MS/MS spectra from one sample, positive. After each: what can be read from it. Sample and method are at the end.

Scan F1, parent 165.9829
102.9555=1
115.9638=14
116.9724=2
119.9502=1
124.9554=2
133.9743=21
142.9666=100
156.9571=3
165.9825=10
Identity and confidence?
Reads as inorganic or metal-containing ion. (p = 0.80). Retention time: 4.5 min.

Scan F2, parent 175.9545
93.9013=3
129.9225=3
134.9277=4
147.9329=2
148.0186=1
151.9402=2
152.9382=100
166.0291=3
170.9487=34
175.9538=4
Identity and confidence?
Reads as inorganic or metal-containing ion. (p = 0.80). Retention time: 4.8 min.

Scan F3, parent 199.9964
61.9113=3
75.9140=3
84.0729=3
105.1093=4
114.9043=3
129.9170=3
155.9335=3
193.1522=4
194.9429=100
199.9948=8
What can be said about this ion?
Reads as inorganic or metal-containing ion. (p = 0.65). Retention time: 4.8 min.

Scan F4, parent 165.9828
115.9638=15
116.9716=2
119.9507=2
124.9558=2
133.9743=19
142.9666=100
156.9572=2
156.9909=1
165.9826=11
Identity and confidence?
Reads as inorganic or metal-containing ion. (p = 0.80). Retention time: 4.9 min.

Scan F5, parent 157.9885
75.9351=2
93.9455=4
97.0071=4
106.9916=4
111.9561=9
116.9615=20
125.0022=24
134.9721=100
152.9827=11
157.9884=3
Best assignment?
Reads as inorganic or metal-containing ion. (p = 0.80). Retention time: 5.1 min.

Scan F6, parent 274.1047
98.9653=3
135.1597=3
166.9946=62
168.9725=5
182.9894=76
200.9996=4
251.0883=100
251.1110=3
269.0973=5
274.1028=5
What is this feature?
Ion formula probably C13H17NNaO4+. Another ion of the same compound would help confirm this. Much of the strong signal is not assigned to this ion. Retention time: 5.2 min.

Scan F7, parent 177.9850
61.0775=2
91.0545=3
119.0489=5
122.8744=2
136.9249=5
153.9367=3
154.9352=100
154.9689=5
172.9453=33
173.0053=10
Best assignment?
Reads as inorganic or metal-containing ion. (p = 0.80). Retention time: 5.3 min.

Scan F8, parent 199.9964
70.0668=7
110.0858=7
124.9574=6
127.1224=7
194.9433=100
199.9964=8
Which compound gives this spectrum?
Reads as inorganic or metal-containing ion. (p = 0.65). Retention time: 5.5 min.

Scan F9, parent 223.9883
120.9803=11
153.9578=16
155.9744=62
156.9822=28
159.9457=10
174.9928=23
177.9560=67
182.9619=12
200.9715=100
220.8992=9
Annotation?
Reads as inorganic or metal-containing ion. (p = 0.80). Retention time: 5.6 min.

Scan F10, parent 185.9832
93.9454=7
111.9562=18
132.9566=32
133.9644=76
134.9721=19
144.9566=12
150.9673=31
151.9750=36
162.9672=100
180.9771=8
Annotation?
Reads as inorganic or metal-containing ion. (p = 0.80). Retention time: 5.6 min.

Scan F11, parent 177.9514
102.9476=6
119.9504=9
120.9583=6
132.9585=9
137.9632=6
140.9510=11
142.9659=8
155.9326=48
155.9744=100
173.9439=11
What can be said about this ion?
Reads as inorganic or metal-containing ion. (p = 0.80). Retention time: 5.6 min.

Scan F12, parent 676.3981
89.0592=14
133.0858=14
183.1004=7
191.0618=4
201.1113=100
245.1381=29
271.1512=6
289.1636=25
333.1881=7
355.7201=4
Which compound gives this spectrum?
Not annotated. Retention time: 5.7 min.

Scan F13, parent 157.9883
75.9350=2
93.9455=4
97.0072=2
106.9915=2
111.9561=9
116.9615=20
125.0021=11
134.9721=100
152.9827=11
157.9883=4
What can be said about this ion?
Reads as inorganic or metal-containing ion. (p = 0.80). Retention time: 5.7 min.

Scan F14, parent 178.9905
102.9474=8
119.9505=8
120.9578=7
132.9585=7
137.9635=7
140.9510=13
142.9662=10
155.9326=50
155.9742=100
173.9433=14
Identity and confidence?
Reads as inorganic or metal-containing ion. (p = 0.80). Retention time: 5.8 min.

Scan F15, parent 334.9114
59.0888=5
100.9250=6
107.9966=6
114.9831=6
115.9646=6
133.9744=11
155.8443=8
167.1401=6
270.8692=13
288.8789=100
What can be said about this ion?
Reads as inorganic or metal-containing ion. (p = 0.80). Retention time: 5.9 min.

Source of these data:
Instrument: LTQ Orbitrap Elite
Study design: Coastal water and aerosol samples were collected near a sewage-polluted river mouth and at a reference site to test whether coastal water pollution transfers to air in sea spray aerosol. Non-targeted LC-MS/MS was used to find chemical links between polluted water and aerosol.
Run details: run type: blank
Study: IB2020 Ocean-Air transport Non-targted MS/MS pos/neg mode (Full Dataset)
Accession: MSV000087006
